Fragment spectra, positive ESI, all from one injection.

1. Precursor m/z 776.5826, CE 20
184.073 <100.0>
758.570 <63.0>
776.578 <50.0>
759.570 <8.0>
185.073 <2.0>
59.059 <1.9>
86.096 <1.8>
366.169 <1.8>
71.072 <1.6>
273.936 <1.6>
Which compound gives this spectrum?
Tentative composition C42H83NO9P+. This ion alone may not settle the call. Estimated probability 0.73. Retention time: 309 s.
Fragment ions: m/z 184.073 C5H15NO4P+; m/z 758.570 C42H81NO8P+ loss of H2O; m/z 776.578 precursor

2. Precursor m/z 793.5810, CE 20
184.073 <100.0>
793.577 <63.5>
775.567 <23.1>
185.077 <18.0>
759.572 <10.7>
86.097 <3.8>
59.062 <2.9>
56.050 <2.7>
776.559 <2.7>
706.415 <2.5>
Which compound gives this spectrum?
Likely the lipid PC 34:1;O2 (C42H82NO10P, [M+H]+). The selected precursor is its M+1 isotope peak. Estimated probability 0.74. Retention time: 309 s.

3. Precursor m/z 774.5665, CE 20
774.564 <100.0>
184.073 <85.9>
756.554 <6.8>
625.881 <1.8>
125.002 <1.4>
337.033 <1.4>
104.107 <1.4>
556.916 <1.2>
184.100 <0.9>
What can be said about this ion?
Likely the lipid PC 34:2;O (C42H80NO9P, [M+H]+). Estimated probability 0.85. Retention time: 310 s.
Fragment ions: m/z 184.073 C5H15NO4P+; m/z 756.554 C42H79NO8P+ loss of H2O; m/z 774.564 precursor

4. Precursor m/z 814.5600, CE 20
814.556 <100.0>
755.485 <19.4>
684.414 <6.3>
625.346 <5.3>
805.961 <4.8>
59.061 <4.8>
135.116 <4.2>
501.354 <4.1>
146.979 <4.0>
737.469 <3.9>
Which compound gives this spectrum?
Tentative composition C42H82NNaO10P+. Retention time: 311 s.

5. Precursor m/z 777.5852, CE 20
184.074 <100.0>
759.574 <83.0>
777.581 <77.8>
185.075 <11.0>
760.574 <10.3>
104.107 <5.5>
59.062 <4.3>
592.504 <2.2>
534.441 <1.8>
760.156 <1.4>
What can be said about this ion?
Neutral losses: H2O to 759.574. Small ions: 104.107 C5H14NO+. Retention time: 313 s.

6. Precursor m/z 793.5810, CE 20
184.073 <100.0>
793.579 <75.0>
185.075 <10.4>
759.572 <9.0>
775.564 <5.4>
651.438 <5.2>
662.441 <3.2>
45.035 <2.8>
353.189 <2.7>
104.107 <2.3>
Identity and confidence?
Likely the lipid PC 34:1;O2 (C42H82NO10P, [M+H]+). The selected precursor is its M+1 isotope peak. Estimated probability 0.74. Retention time: 314 s.

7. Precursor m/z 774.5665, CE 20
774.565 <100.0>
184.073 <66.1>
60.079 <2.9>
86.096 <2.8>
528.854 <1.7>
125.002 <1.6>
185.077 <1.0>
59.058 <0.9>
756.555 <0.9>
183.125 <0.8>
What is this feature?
Ion C42H81NO9P+, likely [M+H]+ of C42H80NO9P; structure open. Class: Glycerophospholipids. Estimated probability 0.85. Retention time: 314 s.
Fragment ions: m/z 86.096 C5H12N+; m/z 184.073 C5H15NO4P+; m/z 774.565 precursor

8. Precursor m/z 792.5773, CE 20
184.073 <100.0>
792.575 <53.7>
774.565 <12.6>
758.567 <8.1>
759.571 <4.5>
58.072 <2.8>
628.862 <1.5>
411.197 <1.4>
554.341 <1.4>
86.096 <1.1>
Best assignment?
Likely the lipid PC 34:1;O2 (C42H82NO10P, [M+H]+). Estimated probability 0.80. Retention time: 314 s.
Fragment ions: m/z 184.073 C5H15NO4P+; m/z 774.565 C42H81NO9P+ loss of H2O; m/z 792.575 precursor

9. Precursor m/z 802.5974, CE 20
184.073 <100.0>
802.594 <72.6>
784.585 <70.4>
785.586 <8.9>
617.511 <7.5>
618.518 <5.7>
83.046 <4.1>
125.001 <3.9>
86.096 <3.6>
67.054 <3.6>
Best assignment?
Ion C44H85NO9P+, likely [M+H]+ of C44H84NO9P; structure open. Class: Glycerophospholipids. Estimated probability 0.78. Retention time: 315 s.
Fragment ions: m/z 184.073 C5H15NO4P+; m/z 617.511 C39H69O5+; m/z 784.585 C44H83NO8P+ loss of H2O; m/z 802.594 precursor

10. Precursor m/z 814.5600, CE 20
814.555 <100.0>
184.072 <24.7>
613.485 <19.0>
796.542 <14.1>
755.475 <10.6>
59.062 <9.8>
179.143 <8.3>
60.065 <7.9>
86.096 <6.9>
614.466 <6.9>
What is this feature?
Tentative composition C42H82NNaO10P+. This ion alone may not settle the call. Estimated probability 0.83. Retention time: 315 s.
Fragment ions: m/z 86.096 C5H12N+; m/z 179.143 C12H19O+; m/z 184.072 C9H12O4+•; m/z 814.555 precursor

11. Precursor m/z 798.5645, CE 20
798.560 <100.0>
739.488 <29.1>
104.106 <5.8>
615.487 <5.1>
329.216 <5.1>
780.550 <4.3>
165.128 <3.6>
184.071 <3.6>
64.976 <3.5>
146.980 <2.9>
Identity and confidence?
Likely the lipid PC 34:1;O (C42H82NO9P, [M+Na]+). Estimated probability 0.76. Retention time: 315 s.
Fragment ions: m/z 104.106 C5H14NO+; m/z 165.128 C11H17O+; m/z 739.488 C39H73NaO9P+ loss of C3H9N; m/z 780.550 C42H80NNaO8P+ loss of H2O; m/z 798.560 precursor

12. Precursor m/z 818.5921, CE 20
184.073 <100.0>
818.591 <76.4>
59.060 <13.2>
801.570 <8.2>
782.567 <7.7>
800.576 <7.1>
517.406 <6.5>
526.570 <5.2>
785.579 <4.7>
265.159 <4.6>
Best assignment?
Likely the lipid PC 36:2;O2 (C44H84NO10P, [M+H]+). Estimated probability 0.73. Retention time: 316 s.
Fragment ions: m/z 184.073 C5H15NO4P+; m/z 265.159 C19H21O+; m/z 782.567 C44H81NO8P+ loss of 2 H2O; m/z 800.576 C44H83NO9P+ loss of H2O; m/z 818.591 precursor

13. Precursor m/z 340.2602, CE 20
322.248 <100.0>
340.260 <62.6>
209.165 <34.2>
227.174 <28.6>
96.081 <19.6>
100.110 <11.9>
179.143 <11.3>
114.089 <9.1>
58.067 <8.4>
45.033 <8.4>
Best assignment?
[M+H]+ of C18H33N3O3; a weak lead is O=C1CCCCCNC(=O)CCCCCNC(=O)CCCCCN1 or something close to it. Estimated probability 0.50. Retention time: 317 s.
Chance of each structure for C18H33N3O3 [M+H]+: O=C1CCCCCNC(=O)CCCCCNC(=O)CCCCCN1 42%; other 58%
Fragment ions: m/z 96.081 C6H10N+; m/z 179.143 C12H19O+; m/z 209.165 C12H21N2O+; m/z 322.248 C18H32N3O2+ loss of H2O; m/z 340.260 precursor

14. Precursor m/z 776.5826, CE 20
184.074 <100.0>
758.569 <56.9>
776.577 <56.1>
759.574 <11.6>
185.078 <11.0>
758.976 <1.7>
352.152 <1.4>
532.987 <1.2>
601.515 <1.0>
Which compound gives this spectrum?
Likely the lipid PC 34:1;O (C42H82NO9P, [M+H]+). This ion alone may not settle the call. Estimated probability 0.71. Retention time: 317 s.
Fragment ions: m/z 184.074 C5H15NO4P+; m/z 758.569 C42H81NO8P+ loss of H2O; m/z 776.577 precursor

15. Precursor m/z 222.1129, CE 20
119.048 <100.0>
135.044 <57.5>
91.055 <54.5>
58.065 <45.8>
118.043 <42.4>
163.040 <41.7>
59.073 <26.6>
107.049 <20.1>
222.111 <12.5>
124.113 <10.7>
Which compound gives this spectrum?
Composition C12H16NO3+; not identified further. This scan alone may not settle the call. Estimated probability 0.98. Retention time: 318 s.
Fragment ions: m/z 58.065 C3H8N+; m/z 91.055 C7H7+; m/z 107.049 C7H7O+; m/z 135.044 C8H7O2+ loss of C4H9NO; m/z 222.111 precursor

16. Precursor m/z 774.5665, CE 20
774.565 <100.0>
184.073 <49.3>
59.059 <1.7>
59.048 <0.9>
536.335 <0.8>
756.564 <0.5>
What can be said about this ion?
Ion C42H81NO9P+, likely [M+H]+ of C42H80NO9P; structure open. Class: Glycerophospholipids. Estimated probability 0.81. Retention time: 318 s.
Fragment ions: m/z 184.073 C5H15NO4P+; m/z 774.565 precursor

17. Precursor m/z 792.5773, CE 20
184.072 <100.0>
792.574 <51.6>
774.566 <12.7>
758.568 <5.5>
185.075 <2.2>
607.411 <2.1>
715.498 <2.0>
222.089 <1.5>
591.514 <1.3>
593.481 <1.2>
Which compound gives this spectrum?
Likely the lipid PC 34:1;O2 (C42H82NO10P, [M+H]+). Estimated probability 0.79. Retention time: 318 s.
Fragment ions: m/z 184.072 C5H15NO4P+; m/z 774.566 C42H81NO9P+ loss of H2O; m/z 792.574 precursor

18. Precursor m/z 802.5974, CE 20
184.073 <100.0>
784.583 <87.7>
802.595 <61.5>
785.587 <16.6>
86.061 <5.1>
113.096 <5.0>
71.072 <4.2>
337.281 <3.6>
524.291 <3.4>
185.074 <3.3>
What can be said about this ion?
Likely the lipid PC 36:2;O (C44H84NO9P, [M+H]+). This scan alone may not settle the call. Estimated probability 0.74. Retention time: 319 s.
Fragment ions: m/z 86.061 C4H8NO+; m/z 113.096 C7H13O+; m/z 184.073 C5H15NO4P+; m/z 784.583 C44H83NO8P+ loss of H2O; m/z 802.595 precursor

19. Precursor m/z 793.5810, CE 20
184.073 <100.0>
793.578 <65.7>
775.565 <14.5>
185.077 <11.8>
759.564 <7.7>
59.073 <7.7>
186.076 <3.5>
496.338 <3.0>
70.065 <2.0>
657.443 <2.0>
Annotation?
Likely the lipid PC 34:1;O2 (C42H82NO10P, [M+H]+). The selected precursor is its M+1 isotope peak. Estimated probability 0.74. Retention time: 319 s.

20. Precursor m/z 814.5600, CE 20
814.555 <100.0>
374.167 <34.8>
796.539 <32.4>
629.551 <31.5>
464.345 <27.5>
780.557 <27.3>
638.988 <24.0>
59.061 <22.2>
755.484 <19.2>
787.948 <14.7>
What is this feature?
Tentative composition C42H82NNaO10P+. This ion alone may not settle the call. Retention time: 320 s.

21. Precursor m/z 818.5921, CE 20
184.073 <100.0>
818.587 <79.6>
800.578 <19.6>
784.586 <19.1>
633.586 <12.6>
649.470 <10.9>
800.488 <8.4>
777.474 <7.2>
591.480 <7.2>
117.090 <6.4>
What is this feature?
A weak lead: PC 36:2;O2, C44H84NO10P, [M+H]+. Estimated probability 0.51. Retention time: 320 s.
Fragment ions: m/z 184.073 C5H15NO4P+; m/z 800.578 C44H83NO9P+ loss of H2O; m/z 818.587 precursor

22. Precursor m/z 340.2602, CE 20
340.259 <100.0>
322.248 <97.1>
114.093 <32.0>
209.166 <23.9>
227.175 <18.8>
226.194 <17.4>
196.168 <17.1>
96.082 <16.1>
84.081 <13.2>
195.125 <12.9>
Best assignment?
[M+H]+ of C18H33N3O3, probably O=C1CCCCCNC(=O)CCCCCNC(=O)CCCCCN1. This scan alone may not settle the call. Estimated probability 0.71. Retention time: 321 s.
Chance of each structure for C18H33N3O3 [M+H]+: O=C1CCCCCNC(=O)CCCCCNC(=O)CCCCCN1 71%; other 29%
Fragment ions: m/z 84.081 C5H10N+; m/z 195.125 C11H17NO2+•; m/z 209.166 C12H21N2O+; m/z 227.175 C12H23N2O2+; m/z 322.248 C18H32N3O2+ loss of H2O; m/z 340.259 precursor

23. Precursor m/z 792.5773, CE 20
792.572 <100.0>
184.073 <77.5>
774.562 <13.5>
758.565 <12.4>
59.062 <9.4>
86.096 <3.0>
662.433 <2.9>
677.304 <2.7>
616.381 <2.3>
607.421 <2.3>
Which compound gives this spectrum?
Likely the lipid PC 34:1;O2 (C42H82NO10P, [M+H]+). Estimated probability 0.78. Retention time: 322 s.
Fragment ions: m/z 184.073 C5H15NO4P+; m/z 774.562 C42H81NO9P+ loss of H2O; m/z 792.572 precursor

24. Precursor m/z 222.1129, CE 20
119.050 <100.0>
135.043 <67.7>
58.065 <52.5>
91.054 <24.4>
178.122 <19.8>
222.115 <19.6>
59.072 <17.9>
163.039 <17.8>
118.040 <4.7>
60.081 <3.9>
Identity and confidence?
Composition C12H16NO3+; not identified further. This scan alone may not settle the call. Estimated probability 0.98. Retention time: 323 s.
Fragment ions: m/z 58.065 C3H8N+; m/z 91.054 C7H7+; m/z 135.043 C8H7O2+ loss of C4H9NO; m/z 163.039 C9H7O3+ loss of C3H9N; m/z 178.122 C11H16NO+ loss of CO2; m/z 222.115 precursor

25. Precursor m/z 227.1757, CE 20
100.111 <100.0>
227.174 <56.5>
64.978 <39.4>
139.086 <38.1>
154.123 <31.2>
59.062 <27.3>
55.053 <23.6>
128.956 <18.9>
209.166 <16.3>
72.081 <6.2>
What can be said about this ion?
Tentative composition C12H23N2O2+. This spectrum alone may not be enough to confirm it. Retention time: 323 s.

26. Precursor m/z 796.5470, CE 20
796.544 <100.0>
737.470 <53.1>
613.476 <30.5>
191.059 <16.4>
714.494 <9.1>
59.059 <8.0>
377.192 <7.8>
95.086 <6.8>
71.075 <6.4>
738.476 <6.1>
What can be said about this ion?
A weak lead: PC 34:2;O, C42H80NO9P, [M+Na]+. This scan alone may not settle the call. Estimated probability 0.67. Retention time: 324 s.
Fragment ions: m/z 95.086 C7H11+; m/z 737.470 C39H71NaO9P+ loss of C3H9N; m/z 796.544 precursor

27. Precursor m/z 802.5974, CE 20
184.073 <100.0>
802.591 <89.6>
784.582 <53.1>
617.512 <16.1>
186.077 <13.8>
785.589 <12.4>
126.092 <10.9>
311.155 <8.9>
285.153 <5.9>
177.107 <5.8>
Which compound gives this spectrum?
Tentative composition C44H85NO9P+. Estimated probability 0.63. Retention time: 324 s.
Fragment ions: m/z 184.073 C5H15NO4P+; m/z 617.512 C39H69O5+; m/z 784.582 C44H83NO8P+ loss of H2O; m/z 785.589 C44H84NO8P+•; m/z 802.591 precursor

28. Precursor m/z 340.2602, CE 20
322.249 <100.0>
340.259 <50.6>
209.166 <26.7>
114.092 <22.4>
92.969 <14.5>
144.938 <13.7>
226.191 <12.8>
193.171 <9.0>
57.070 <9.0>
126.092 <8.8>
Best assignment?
[M+H]+ of C18H33N3O3, probably O=C1CCCCCNC(=O)CCCCCNC(=O)CCCCCN1. This scan alone may not settle the call. Estimated probability 0.71. Retention time: 325 s.
Chance of each structure for C18H33N3O3 [M+H]+: O=C1CCCCCNC(=O)CCCCCNC(=O)CCCCCN1 71%; other 29%
Fragment ions: m/z 57.070 C4H9+; m/z 114.092 C6H12NO+; m/z 126.092 C7H12NO+; m/z 226.191 C12H24N3O+; m/z 322.249 C18H32N3O2+ loss of H2O; m/z 340.259 precursor

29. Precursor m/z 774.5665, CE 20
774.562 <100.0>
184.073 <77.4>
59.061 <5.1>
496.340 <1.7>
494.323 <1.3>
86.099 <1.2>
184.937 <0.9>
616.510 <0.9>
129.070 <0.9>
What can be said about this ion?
Likely the lipid PC 34:2;O (C42H80NO9P, [M+H]+). Estimated probability 0.72. Retention time: 326 s.
Fragment ions: m/z 184.073 C5H15NO4P+; m/z 774.562 precursor

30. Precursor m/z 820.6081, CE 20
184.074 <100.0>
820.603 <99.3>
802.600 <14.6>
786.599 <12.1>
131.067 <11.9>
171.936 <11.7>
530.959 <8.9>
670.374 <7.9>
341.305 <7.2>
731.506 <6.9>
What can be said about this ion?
Likely the lipid PC 36:1;O2 (C44H86NO10P, [M+H]+). Estimated probability 0.74. Retention time: 327 s.
Fragment ions: m/z 184.074 C5H15NO4P+; m/z 341.305 C21H41O3+; m/z 820.603 precursor

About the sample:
Source given for the study: Mesocricetus auratus
Instrument: Agilent 6545 QTOF
Sample metadata: chromatography: Reversed phase; Agilent InfinityLab Poroshell 120 EC-C18 (100 x 3mm,2.7um); material: Brain
Project: Advanced Lipidomics Using UHPLC-ESI-QTOF-MS/MS Reveals Novel Lipids in Hibernating Syrian Hamsters
